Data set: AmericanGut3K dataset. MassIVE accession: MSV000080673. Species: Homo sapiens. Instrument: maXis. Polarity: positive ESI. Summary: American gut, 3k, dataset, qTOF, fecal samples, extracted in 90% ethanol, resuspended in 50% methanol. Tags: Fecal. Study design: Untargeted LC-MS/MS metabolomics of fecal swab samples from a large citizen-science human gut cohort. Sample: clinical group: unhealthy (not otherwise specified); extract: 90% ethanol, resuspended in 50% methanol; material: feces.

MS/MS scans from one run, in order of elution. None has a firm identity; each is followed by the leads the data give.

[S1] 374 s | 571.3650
mass_to_charge=80.057, i=9; mass_to_charge=85.101, i=29, annotation=C6H13+; mass_to_charge=87.043, i=18, annotation=C4H7O2+; mass_to_charge=89.060, i=67, annotation=C4H9O2+; mass_to_charge=121.064, i=35, annotation=C8H9O+; mass_to_charge=124.081, i=9; mass_to_charge=127.147, i=12, annotation=C9H19+; mass_to_charge=133.085, i=73, annotation=C6H13O3+; mass_to_charge=144.077, i=13; mass_to_charge=147.080, i=11, annotation=C10H11O+; mass_to_charge=155.100, i=10; mass_to_charge=165.088, i=19; mass_to_charge=177.113, i=51, annotation=C8H17O4+; mass_to_charge=188.101, i=10; mass_to_charge=199.123, i=7; mass_to_charge=221.138, i=35, annotation=C10H21O5+; mass_to_charge=227.200, i=100, annotation=C14H27O2+; mass_to_charge=228.206, i=18; mass_to_charge=232.128, i=8; mass_to_charge=247.210, i=12; mass_to_charge=254.146, i=11; mass_to_charge=265.168, i=16; mass_to_charge=291.232, i=22, annotation=C19H31O2+; mass_to_charge=298.173, i=9; mass_to_charge=479.240, i=9; mass_to_charge=497.311, i=7; mass_to_charge=499.283, i=9; mass_to_charge=525.287, i=8; mass_to_charge=553.391, i=14; mass_to_charge=559.874, i=18; mass_to_charge=562.354, i=31; mass_to_charge=562.853, i=29; mass_to_charge=568.389, i=11; mass_to_charge=571.367, i=64, annotation=C27H55O12+ (precursor)
Call: Tentative composition C27H55O12+.

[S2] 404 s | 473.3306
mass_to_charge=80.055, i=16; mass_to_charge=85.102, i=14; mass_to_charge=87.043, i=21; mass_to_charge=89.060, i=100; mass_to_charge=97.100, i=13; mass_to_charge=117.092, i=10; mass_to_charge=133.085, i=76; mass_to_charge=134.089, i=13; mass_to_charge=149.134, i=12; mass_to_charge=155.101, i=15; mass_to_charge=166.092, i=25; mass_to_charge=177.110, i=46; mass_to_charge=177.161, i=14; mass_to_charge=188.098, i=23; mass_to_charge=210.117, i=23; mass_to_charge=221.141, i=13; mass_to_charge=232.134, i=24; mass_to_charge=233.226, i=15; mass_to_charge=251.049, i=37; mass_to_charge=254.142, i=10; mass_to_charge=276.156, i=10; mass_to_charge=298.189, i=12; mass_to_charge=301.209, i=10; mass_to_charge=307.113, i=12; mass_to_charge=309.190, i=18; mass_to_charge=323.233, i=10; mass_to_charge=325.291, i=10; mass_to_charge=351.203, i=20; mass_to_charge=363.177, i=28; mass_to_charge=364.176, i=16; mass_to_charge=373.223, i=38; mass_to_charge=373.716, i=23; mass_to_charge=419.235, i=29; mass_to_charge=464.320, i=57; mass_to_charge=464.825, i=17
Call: Small ions: 97.100 C7H13+, 89.060 C4H9O2+, 87.043 C4H7O2+, 85.102 C6H13+. Formula: undetermined. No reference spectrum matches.

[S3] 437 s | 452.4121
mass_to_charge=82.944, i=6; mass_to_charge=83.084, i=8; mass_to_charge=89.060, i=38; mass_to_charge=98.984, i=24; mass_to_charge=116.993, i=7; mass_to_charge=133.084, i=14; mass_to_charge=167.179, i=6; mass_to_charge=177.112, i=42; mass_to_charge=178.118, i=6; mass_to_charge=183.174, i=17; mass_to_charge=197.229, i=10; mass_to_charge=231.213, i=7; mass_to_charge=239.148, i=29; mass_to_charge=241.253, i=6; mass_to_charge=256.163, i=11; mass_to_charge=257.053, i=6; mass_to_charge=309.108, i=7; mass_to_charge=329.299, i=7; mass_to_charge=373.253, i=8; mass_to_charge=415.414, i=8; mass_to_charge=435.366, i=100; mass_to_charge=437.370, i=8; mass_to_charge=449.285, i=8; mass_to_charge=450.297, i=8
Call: Small ions: 167.179 C12H23+, 89.060 C4H9O2+, 83.084 C6H11+. Formula: undetermined. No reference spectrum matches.

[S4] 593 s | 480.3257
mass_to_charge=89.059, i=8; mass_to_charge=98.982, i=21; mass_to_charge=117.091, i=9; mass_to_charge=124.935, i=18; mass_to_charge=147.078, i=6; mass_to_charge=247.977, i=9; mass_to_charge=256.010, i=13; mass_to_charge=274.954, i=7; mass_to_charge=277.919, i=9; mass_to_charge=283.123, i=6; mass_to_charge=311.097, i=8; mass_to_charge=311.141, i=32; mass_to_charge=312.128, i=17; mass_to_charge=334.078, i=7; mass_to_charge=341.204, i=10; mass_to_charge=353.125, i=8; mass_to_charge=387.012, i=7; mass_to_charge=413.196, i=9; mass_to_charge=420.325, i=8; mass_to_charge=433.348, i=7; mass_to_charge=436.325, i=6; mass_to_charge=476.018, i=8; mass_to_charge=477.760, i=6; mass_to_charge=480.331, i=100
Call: Small ions: 117.091 C6H13O2+, 89.059 C4H9O2+. Formula: undetermined. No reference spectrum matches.
